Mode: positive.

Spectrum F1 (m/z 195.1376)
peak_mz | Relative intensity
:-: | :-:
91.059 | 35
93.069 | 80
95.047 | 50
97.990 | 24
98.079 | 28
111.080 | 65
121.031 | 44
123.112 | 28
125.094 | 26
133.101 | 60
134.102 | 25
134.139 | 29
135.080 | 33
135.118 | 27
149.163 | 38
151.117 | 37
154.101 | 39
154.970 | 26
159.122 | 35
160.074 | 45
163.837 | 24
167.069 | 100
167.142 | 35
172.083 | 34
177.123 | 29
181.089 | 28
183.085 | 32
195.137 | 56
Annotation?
Tentative composition C12H19O2+. Possibly formed in the source. Some main peaks are unassigned, so the spectrum may be mixed. RT 5.4 min.

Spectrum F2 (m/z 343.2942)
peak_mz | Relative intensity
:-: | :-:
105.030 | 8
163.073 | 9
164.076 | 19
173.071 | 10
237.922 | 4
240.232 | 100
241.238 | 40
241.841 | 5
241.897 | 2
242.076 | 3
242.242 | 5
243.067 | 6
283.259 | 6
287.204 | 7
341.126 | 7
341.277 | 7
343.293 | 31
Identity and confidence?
The ion is C19H39N2O3+. This scan alone may not settle the call. Confidence 0.95. RT 5.4 min.
Annotated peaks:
343.293 = precursor
240.232 = C15H30NO+
105.030 = C2H5N2O3+

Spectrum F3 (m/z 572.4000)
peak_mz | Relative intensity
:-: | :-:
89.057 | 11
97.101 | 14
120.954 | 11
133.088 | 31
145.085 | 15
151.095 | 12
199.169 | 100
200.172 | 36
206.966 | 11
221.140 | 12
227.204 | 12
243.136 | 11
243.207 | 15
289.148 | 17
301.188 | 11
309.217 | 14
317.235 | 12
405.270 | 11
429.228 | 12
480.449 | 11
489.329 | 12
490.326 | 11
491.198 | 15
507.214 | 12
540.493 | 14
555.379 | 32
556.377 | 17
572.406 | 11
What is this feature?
Tentative composition C27H58NO11+. The call may need more than this one scan. RT 5.6 min.

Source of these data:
Source given for the study: Homo sapiens
MS platform: maXis
Preparation in this study: Products extracted in 50:50 ethanol/water, dried, resuspended with internal standards (fluconazole, amitriptyline); UPLC C18 column, maXis Q-TOF, positive ESI, data-dependent MS/MS, m/z 80-2000.
Material: personal beauty product
Method: UPLC-Q-TOF maXis positive mode
Project: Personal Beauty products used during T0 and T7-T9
